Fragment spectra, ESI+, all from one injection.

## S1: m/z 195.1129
70.0658 → 0.66 = C4H8N+ / 72.0815 → 0.41 = C4H10N+ / 84.0814 → 0.38 = C5H10N+ / 95.0608 → 0.53 = C5H7N2+ / 97.0652 → 0.38 = C6H9O+ / 134.0965 → 0.91 = C9H12N+ / 151.0867 → 0.84 = C8H11N2O+ / 151.1118 → 0.50 / 179.1068 → 0.39 / 179.1542 → 1.00
Ion formula probably C10H15N2O2+. Retention time: 8.1 min.

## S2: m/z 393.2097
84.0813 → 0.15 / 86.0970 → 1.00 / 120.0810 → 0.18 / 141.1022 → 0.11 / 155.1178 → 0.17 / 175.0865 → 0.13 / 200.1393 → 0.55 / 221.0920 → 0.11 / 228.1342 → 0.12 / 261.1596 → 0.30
Low-mass fragments fit 155.1178 C8H15N2O+, 141.1022 C7H13N2O+, 120.0810 C8H10N+, 86.0970 C5H12N+, 84.0813 C5H10N+. Possible markers: 120.0810 (phenylalanine immonium), 86.0970 (leucine or isoleucine immonium), 84.0813 (lysine or pipecolate immonium). Ranked ion formulas (unconfirmed): C14H29N6O7+ (100% of fragment height). Retention time: 8.1 min.

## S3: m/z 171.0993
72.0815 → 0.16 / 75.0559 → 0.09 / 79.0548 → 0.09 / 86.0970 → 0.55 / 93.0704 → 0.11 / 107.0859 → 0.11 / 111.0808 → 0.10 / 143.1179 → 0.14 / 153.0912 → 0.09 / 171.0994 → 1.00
Unknown. Retention time: 8.1 min.

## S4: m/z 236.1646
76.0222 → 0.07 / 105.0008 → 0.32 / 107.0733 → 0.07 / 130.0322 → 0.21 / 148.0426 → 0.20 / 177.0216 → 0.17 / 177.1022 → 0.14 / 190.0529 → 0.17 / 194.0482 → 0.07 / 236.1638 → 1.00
Ion formula probably C14H22NO2+. Retention time: 8.1 min.

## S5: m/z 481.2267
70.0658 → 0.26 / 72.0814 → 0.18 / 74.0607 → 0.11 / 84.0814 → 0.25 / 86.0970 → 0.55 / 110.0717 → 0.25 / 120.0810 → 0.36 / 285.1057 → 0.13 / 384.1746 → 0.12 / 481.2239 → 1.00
Low-mass fragments fit 120.0810 C8H10N+, 110.0717 C5H8N3+, 86.0970 C5H12N+, 84.0814 C5H10N+, 74.0607 C3H8NO+, 72.0814 C4H10N+, 70.0658 C4H8N+. Possible markers: 120.0810 (phenylalanine immonium), 110.0717 (histidine immonium), 86.0970 (leucine or isoleucine immonium). Ranked ion formulas (unconfirmed): C26H33N4O3S+ (93% of fragment height). Retention time: 8.2 min.

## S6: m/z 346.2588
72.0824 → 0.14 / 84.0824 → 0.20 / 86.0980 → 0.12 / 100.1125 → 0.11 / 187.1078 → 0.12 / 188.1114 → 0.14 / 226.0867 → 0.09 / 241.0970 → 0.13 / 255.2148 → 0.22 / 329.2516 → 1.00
Low-mass fragments fit 100.1125 C6H14N+. Retention time: 8.3 min.

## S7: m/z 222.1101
91.0547 → 0.07 = C7H7+ / 119.0493 → 0.12 = C8H7O+ / 123.0442 → 0.10 = C7H7O2+ / 136.0757 → 1.00 = C8H10NO+ / 147.0440 → 0.05 / 165.0546 → 0.21 / 178.0862 → 0.15 / 182.0812 → 0.15
Ion formula probably C10H17NNaO3+. This ion alone may not settle the call. Retention time: 8.3 min.

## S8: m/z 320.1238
84.0450 → 0.51 = C4H6NO+ / 104.0532 → 0.76 / 119.0494 → 0.40 = C8H7O+ / 130.0500 → 0.46 = C5H8NO3+ / 136.0757 → 0.78 = C8H10NO+ / 146.0631 → 0.46 / 148.0604 → 1.00 = C5H10NO4+ / 189.0741 → 0.49 / 218.0812 → 0.94 = C12H12NO3+ / 246.0760 → 0.44 = C13H12NO4+
Ion C15H18N3O5+, likely [M+H]+ of C15H17N3O5; structure open. This scan alone may not settle the call. Retention time: 8.4 min.

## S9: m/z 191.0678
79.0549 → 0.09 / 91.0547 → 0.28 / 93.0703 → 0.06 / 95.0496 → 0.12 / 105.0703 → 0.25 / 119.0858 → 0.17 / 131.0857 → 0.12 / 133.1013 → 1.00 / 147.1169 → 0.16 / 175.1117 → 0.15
The ion is C9H12NaO3+. This ion alone may not settle the call. Much of the strong signal is not assigned to this ion. Retention time: 8.4 min.

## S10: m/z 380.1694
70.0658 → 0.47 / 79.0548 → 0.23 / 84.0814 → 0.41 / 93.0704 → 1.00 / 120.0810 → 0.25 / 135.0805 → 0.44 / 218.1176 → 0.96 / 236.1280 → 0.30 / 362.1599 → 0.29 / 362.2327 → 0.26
Precursor loses H2O to 362.1599, C6H10O5 to 218.1176. Ranked ion formulas (unconfirmed): C19H26NO7+ (91% of fragment height). If right, neutral C19H25NO7, [M+H]+. If C19H26NO7+: main product ions: 362.1599 C19H24NO6+, 236.1280 C13H18NO3+, 218.1176 C13H16NO2+, 135.0805 C9H11O+, 120.0810 C8H10N+, 93.0704 C7H9+, 84.0814 C5H10N+, 79.0548 C6H7+, 70.0658 C4H8N+. Retention time: 8.5 min.

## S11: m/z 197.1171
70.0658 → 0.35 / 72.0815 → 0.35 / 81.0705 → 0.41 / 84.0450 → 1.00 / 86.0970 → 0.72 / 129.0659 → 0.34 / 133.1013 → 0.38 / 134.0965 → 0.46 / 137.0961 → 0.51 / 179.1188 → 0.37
Precursor loses C2H4O2 to 137.0961, CH2O2 + H2O to 133.1013. Low-mass fragments fit 137.0961 C9H13O+, 134.0965 C9H12N+, 133.1013 C10H13+, 129.0659 C5H9N2O2+, 86.0970 C5H12N+, 81.0705 C6H9+, 72.0815 C4H10N+. Possible markers: 86.0970 (leucine or isoleucine immonium). Retention time: 8.5 min.

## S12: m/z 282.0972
101.0237 → 0.19 = C4H5O3+ (piece *C(=O)CCC(=O)O) / 119.0493 → 0.22 = C8H7O+ / 123.0442 → 0.19 = C7H7O2+ / 136.0757 → 1.00 = C8H10NO+ tyrosine immonium / 147.0441 → 0.10 = C9H7O2+ / 165.0546 → 0.31 = C9H9O3+ (piece *C(Cc1ccc(O)cc1)C(=O)O) / 182.0812 → 0.17 = C9H12NO3+ (piece *NC(Cc1ccc(O)cc1)C(=O)O) / 200.0706 → 0.09 = C12H10NO2+ / 218.0812 → 0.34 = C12H12NO3+ / 236.0915 → 0.19 = C12H14NO4+
[M+H]+ of C13H15NO6, probably O=C(O)CCC(=O)NC(Cc1ccc(O)cc1)C(=O)O. Likely class: Carboxylic acids and derivatives. Retention time: 8.5 min.
Possible structures for C13H15NO6 [M+H]+ (probability): 74% O=C(O)CCC(=O)NC(Cc1ccc(O)cc1)C(=O)O; 26% other

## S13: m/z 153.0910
81.0704 → 0.11 = C6H9+ / 95.0496 → 0.82 = C6H7O+ / 95.0859 → 0.16 = C7H11+ / 109.0651 → 0.10 = C7H9O+ / 109.1014 → 0.14 = C8H13+ / 113.9639 → 0.08 / 123.0442 → 0.43 = C7H7O2+ / 125.0234 → 0.16 / 137.0961 → 0.44 / 140.0467 → 1.00
The ion is C9H13O2+. Retention time: 8.6 min.

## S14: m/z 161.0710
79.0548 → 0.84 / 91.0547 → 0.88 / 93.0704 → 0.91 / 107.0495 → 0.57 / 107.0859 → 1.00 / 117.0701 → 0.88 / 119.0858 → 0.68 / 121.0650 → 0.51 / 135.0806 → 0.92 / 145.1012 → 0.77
Ion formula probably C9H9N2O+. Retention time: 8.6 min.

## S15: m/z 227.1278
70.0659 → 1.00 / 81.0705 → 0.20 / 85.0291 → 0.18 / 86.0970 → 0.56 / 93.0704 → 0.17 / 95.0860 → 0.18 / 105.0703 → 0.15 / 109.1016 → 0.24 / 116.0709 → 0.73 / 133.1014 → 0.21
Precursor loses C5H8O4 to 95.0860, C6H10O4 to 81.0705. Low-mass fragments fit 133.1014 C10H13+, 109.1016 C8H13+, 105.0703 C8H9+, 95.0860 C7H11+, 93.0704 C7H9+, 86.0970 C5H12N+, 85.0291 C4H5O2+, 81.0705 C6H9+. Possible markers: 86.0970 (leucine or isoleucine immonium). Retention time: 8.7 min.

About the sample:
Sample origin: Streptomyces pratensis
Instrument: Q Exactive
Sample metadata: extract: PBS; genotype: wild type; medium: SY
Data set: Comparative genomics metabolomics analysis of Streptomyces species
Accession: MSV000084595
